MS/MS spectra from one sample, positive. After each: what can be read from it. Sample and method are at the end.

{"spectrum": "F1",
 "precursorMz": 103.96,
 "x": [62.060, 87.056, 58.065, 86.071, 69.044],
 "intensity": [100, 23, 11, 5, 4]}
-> No formula scored well. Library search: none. It comes off at 865 s.

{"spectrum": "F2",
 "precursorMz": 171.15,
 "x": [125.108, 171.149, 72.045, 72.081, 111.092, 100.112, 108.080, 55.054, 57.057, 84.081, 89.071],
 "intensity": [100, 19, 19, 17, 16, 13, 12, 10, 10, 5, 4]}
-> Small ions: 125.108 C7H13N2+, 111.092 C6H11N2+, 100.112 C6H14N+, 84.081 C5H10N+, 72.081 C4H10N+, 72.045 C3H6NO+, 55.054 C4H7+. No formula scored well. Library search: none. It comes off at 867 s.

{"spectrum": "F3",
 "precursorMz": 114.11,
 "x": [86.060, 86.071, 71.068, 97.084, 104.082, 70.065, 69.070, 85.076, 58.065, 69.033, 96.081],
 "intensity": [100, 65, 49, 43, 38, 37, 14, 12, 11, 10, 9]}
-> No formula scored well. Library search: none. It comes off at 868 s.

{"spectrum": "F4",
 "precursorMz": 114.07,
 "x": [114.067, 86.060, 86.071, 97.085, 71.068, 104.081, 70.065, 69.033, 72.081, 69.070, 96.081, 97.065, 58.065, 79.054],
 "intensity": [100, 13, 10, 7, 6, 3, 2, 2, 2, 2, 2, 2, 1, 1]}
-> No formula scored well. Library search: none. It comes off at 869 s.

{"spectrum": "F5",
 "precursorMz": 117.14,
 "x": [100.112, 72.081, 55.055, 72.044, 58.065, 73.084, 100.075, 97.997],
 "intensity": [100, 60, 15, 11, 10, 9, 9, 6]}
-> Small ions: 100.112 C6H14N+, 72.081 C4H10N+, 58.065 C3H8N+. No formula scored well. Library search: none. It comes off at 869 s.

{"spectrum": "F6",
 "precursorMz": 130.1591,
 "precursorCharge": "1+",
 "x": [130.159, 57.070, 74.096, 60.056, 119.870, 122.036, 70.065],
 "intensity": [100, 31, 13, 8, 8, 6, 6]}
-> Small ions: 74.096 C4H12N+, 57.070 C4H9+. No formula scored well. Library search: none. It comes off at 870 s.

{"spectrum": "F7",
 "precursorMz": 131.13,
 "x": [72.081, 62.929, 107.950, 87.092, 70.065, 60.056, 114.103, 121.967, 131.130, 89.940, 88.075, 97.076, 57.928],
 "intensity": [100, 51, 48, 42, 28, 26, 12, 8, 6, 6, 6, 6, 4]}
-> Small ions: 114.103 C5H12N3+, 88.075 C4H10NO+, 87.092 C4H11N2+, 72.081 C4H10N+, 70.065 C4H8N+. No formula scored well. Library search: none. It comes off at 870 s.

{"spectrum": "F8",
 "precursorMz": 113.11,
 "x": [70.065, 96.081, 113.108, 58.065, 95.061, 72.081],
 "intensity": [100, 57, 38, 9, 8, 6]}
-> No formula scored well. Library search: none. It comes off at 871 s.

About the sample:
Species: Homo sapiens
MS platform: Q Exactive
Preparation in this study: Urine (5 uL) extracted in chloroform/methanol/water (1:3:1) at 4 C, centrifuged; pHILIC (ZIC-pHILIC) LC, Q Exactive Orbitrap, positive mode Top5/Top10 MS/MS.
Material: urine
Method: pHILIC, Q Exactive, positive mode MS/MS
Smoking: NonSmoker
Clinical group: resistant hypertension patients
Extract: chloroform/methanol/water (1:3:1)
Project: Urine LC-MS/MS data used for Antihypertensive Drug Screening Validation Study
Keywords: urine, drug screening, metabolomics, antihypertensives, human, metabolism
